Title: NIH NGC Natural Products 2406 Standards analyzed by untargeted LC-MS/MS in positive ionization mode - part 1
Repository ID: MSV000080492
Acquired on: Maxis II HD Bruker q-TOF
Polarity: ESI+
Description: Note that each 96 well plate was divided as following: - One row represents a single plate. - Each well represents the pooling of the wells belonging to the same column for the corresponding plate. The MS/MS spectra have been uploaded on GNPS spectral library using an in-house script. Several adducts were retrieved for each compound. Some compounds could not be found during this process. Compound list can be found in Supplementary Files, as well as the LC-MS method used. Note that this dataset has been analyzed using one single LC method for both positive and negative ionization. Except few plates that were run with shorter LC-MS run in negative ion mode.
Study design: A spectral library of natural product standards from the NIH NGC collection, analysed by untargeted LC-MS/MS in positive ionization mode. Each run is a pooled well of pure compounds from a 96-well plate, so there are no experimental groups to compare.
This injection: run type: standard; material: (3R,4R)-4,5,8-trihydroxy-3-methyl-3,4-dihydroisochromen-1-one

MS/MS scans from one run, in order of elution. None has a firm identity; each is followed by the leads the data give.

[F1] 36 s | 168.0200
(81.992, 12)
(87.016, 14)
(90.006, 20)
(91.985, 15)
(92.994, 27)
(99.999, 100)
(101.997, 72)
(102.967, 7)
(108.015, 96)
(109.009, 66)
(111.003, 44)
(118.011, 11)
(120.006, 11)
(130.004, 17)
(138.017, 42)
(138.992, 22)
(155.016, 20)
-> Probably not a sample metabolite as such: magnesium adduct ion, MgC5H8N2OS+.

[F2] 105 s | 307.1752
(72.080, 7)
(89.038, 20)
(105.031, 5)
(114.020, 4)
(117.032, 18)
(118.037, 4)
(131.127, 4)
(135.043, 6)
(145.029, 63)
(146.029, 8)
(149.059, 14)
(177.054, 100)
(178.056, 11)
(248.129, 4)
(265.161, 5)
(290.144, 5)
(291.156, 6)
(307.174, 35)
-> [M+H]+ of C15H22N4O3, probably Feruloyl agmatine, COc1cc(C=CC(=O)NCCCCNC(=N)N)ccc1O. Likely class: Cinnamic acids and derivatives.
Ranked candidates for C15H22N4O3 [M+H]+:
  82% Feruloyl agmatine, COc1cc(C=CC(=O)NCCCCNC(=N)N)ccc1O
  18% other

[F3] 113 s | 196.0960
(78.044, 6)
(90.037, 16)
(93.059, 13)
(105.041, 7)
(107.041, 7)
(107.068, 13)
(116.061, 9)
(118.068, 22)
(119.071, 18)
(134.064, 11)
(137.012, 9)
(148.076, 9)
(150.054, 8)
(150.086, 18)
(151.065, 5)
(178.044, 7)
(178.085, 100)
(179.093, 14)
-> Mass differences fit H2O to 178.085. Best ion formula, uncertain: C10H14NO3+.
